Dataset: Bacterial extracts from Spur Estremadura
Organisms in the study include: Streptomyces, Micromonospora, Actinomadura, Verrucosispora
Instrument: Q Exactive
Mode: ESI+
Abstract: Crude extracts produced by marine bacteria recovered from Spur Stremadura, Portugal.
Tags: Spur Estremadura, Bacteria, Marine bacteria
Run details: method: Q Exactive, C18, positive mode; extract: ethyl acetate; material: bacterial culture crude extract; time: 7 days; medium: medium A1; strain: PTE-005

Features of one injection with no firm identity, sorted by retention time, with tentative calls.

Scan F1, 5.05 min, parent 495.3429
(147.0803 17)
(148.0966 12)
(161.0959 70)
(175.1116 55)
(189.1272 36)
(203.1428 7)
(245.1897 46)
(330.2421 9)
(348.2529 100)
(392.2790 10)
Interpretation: Ranked ion formulas (unconfirmed): C27H47N2O6+, score 0.77. Under C27H47N2O6+: main product ions: 392.2790 C23H38NO4+, 348.2529 C21H34NO3+, 330.2421 C21H32NO2+, 245.1897 C17H25O+, 203.1428 C14H19O+, 189.1272 C13H17O+, 175.1116 C12H15O+, 161.0959 C11H13O+, 148.0966 C6H14NO3+, 147.0803 C10H11O+. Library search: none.

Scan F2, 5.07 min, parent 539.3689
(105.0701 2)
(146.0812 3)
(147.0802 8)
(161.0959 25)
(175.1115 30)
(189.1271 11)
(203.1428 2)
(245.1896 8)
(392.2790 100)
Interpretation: Ranked ion formulas (unconfirmed): C29H51N2O7+, score 0.67. Under C29H51N2O7+: fragment formulas: 392.2790 C23H38NO4+, 245.1896 C17H25O+, 189.1271 C13H17O+, 175.1115 C12H15O+, 161.0959 C11H13O+, 147.0802 C10H11O+. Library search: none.

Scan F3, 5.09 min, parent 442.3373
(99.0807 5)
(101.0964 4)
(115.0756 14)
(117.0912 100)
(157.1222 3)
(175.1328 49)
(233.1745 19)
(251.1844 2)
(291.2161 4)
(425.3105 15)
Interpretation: Likely PPG (7), CC(O)COC(C)COC(C)COC(C)COC(C)COC(C)COC(C)CO (C21H44O8, [M+NH4]+). Class: Organooxygen compounds. (p = 0.76).
Chance of each structure for C21H44O8 [M+NH4]+: PPG (7), CC(O)COC(C)COC(C)COC(C)COC(C)COC(C)COC(C)CO 0.76 | CC(O)COCC(C)OCC(C)OCC(C)OCC(C)OCC(C)OCC(C)O 0.04 | none of these 0.20
Assigned peaks: 99.0807 C6H11O+ | 101.0964 C6H13O+ | 115.0756 C6H11O2+ | 117.0912 C6H13O2+ | 175.1328 C9H19O3+ | 233.1745 C12H25O4+ | 425.3105 C21H45O8+ (NH3 lost)

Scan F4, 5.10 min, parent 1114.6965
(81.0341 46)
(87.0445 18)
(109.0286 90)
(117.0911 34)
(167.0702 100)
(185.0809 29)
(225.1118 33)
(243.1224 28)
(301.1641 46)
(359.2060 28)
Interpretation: Small ions: 117.0911 C6H13O2+, 109.0286 C6H5O2+, 87.0445 C4H7O2+, 81.0341 C5H5O+. No confident formula. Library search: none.

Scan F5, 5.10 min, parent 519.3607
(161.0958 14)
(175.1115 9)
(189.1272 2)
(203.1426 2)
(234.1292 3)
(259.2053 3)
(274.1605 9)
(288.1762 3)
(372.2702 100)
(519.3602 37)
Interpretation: Ranked ion formulas (unconfirmed): C30H51N2O3S+, score 0.16. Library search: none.

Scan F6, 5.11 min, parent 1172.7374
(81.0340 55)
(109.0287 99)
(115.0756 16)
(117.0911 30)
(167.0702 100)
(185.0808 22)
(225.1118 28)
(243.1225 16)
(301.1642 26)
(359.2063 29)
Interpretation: Small ions: 117.0911 C6H13O2+, 115.0756 C6H11O2+, 109.0287 C6H5O2+, 81.0340 C5H5O+. No confident formula. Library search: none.

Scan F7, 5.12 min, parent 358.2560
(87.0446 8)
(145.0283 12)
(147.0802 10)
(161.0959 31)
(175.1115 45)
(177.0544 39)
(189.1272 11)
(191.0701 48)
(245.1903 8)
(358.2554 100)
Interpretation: Small ions: 87.0446 C4H7O2+. Ranked ion formulas (unconfirmed): C17H37NNaO5+, score 0.08. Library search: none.

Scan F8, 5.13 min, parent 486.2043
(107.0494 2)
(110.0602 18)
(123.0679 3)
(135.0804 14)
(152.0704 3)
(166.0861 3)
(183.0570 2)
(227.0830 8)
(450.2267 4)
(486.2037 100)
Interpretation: Small ions: 152.0704 C8H10NO2+, 135.0804 C9H11O+, 110.0602 C6H8NO+, 107.0494 C7H7O+. Ranked ion formulas (unconfirmed): C26H33NO6P+, score 0.45. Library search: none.

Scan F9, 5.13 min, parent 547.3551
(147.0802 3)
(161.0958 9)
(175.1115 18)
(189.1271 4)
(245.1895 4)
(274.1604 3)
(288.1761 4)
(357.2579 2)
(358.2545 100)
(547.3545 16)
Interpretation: Ranked ion formulas (unconfirmed): C31H51N2O4S+, score 0.17. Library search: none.

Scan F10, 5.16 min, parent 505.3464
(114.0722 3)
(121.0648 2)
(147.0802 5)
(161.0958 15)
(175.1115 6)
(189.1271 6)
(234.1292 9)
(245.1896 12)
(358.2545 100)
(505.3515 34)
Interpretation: Ranked ion formulas (unconfirmed): C29H49N2O3S+, score 0.23. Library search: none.

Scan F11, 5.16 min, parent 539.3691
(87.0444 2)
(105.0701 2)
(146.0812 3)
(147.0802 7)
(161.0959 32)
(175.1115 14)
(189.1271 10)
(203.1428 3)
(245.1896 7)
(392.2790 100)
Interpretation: Ranked ion formulas (unconfirmed): C29H51N2O7+, score 0.76. Under C29H51N2O7+: peaks explained: 392.2790 C23H38NO4+, 245.1896 C17H25O+, 189.1271 C13H17O+, 175.1115 C12H15O+, 161.0959 C11H13O+, 147.0802 C10H11O+. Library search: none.

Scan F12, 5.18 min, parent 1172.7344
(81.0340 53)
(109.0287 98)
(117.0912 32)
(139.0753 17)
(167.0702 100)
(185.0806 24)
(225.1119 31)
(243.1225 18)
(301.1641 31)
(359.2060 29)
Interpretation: Small ions: 117.0912 C6H13O2+, 109.0287 C6H5O2+, 81.0340 C5H5O+. No confident formula. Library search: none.

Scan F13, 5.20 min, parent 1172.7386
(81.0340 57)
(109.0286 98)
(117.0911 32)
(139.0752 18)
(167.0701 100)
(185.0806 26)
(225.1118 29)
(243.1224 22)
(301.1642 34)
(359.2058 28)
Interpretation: Small ions: 117.0911 C6H13O2+, 109.0286 C6H5O2+, 81.0340 C5H5O+. No confident formula. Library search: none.

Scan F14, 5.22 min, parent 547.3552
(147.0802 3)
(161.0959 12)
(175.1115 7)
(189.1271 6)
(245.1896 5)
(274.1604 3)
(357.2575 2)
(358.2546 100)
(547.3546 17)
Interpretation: Small ions: 161.0959 C11H13O+. Ranked ion formulas (unconfirmed): C31H51N2O4S+, score 0.17. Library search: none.

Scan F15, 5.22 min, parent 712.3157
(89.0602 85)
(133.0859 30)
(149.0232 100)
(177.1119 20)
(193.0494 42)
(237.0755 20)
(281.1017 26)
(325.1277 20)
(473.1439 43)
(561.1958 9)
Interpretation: C34H50NO15+; most likely C34H46O15 as [M+NH4]+. No structure assigned. (p = 0.70).
Assigned peaks: 89.0602 C4H9O2+ | 133.0859 C6H13O3+ | 149.0232 C8H5O3+ | 177.1119 C8H17O4+ | 193.0494 C10H9O4+ | 237.0755 C12H13O5+ | 281.1017 C14H17O6+ | 325.1277 C16H21O7+
